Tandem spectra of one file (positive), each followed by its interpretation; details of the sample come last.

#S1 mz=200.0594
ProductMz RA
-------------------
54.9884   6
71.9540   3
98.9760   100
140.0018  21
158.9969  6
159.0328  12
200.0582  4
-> Likely calcium adduct ion: CaC7H14NO3+. (p = 0.58). Retention 18.1 min.

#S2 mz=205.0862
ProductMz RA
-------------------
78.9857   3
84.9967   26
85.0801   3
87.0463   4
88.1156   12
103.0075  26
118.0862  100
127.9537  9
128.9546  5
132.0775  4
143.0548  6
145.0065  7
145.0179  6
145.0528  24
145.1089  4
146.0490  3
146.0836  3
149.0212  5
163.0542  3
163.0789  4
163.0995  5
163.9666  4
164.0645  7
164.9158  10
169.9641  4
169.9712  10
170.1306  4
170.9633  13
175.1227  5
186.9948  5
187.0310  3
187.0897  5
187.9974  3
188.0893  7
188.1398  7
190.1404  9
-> Likely calcium adduct ion: CaC6H17N2O3+. A better scan would help confirm this. (p = 0.68). Retention 18.1 min.

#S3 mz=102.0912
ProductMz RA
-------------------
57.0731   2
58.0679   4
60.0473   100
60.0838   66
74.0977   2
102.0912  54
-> Tentative composition C5H12NO+. Retention 18.2 min.

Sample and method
Species: Homo sapiens
Clinical group: healthy control
Treatment: peak exercise
Method: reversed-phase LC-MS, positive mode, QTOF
Material: plasma
Study: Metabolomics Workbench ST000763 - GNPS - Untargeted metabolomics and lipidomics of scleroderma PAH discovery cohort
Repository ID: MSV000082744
